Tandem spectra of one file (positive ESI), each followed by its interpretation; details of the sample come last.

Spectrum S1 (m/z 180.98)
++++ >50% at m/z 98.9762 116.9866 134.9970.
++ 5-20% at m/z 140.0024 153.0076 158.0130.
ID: Probably not a sample metabolite as such: calcium adduct ion, CaC4H3N3O3+. Retention 9.6 min.

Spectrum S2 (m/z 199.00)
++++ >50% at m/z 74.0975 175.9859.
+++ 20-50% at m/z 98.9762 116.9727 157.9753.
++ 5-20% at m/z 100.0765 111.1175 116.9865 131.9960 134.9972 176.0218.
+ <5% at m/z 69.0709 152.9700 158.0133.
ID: Likely metal adduct ion. Retention 9.6 min.

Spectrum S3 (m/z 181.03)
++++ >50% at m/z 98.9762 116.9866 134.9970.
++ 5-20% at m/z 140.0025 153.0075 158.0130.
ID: Probably not a sample metabolite as such: calcium adduct ion, CaC9H10Na+. Retention 9.6 min.

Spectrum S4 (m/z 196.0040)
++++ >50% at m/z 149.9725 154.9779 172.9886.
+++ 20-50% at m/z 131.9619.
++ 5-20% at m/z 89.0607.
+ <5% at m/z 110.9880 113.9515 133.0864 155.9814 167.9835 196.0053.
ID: Likely inorganic or metal-containing ion. Retention 9.7 min.

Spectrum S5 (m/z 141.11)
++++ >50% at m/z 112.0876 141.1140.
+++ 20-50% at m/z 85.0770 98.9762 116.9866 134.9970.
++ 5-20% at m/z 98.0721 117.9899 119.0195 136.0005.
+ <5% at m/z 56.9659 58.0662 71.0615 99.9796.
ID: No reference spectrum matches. Formula: undetermined. Retention 9.7 min.

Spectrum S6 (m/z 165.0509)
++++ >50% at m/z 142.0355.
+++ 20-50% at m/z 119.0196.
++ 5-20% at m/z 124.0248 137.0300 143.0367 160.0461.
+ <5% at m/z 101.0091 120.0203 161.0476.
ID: Probably not a sample metabolite as such: magnesium adduct ion, MgC6H9N2O2+. Retention 9.7 min.

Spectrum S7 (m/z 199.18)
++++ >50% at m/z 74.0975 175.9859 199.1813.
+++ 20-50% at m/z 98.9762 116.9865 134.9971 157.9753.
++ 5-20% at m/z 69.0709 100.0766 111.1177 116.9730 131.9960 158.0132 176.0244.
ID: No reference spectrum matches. Formula: undetermined. Fragments with one fitting formula: 111.1177 C8H15+, 100.0766 C5H10NO+. Retention 9.7 min.

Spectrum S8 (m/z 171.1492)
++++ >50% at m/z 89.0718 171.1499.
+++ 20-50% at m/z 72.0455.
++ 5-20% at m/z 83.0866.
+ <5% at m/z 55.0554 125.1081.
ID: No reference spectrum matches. Formula: undetermined. Fragments with one fitting formula: 125.1081 C7H13N2+, 89.0718 C3H9N2O+. Retention 9.7 min.

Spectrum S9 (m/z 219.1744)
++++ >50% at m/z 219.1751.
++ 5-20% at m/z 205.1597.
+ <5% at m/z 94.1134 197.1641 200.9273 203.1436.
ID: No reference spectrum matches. Formula: undetermined. Retention 9.8 min.

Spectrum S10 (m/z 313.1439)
++++ >50% at m/z 91.0551 149.0240.
++ 5-20% at m/z 272.9712 289.9510.
+ <5% at m/z 92.0583 150.0274 205.0867 307.9628.
ID: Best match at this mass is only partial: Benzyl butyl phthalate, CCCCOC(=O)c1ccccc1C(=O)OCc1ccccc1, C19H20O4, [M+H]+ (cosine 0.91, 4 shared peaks). Formula: undetermined. Fragments with one fitting formula: 91.0551 C7H7+. Possible markers: 91.0551 (benzyl or tropylium). Retention 9.8 min.

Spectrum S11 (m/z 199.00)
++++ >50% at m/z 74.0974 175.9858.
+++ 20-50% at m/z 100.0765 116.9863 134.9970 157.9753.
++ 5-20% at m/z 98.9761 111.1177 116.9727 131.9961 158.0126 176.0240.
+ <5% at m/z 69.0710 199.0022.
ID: Likely metal adduct ion. Retention 9.8 min.

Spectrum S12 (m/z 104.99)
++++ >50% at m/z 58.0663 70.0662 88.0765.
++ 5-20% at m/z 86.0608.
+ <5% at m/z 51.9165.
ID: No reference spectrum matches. Formula: undetermined. Retention 9.8 min.

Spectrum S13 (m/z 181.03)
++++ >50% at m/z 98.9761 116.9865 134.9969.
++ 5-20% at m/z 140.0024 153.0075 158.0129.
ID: Probably not a sample metabolite as such: calcium adduct ion, CaC9H10Na+. Retention 9.8 min.

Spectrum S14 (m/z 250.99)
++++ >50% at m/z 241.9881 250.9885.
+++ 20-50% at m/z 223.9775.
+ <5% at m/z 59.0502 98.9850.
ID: Likely inorganic or metal-containing ion. Retention 9.8 min.

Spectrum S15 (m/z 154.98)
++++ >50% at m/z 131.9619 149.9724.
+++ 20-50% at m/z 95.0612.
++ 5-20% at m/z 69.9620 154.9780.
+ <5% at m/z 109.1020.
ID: Likely inorganic or metal-containing ion. Retention 9.8 min.

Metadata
Mass spectrometer: Q Exactive
Preparation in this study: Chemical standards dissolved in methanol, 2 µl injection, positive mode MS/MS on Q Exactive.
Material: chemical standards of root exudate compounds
Extract: methanol
Method: positive mode MS/MS, Q Exactive, 2 µl injection
Run type: standard
Dataset: Library of exudate compounds
MassIVE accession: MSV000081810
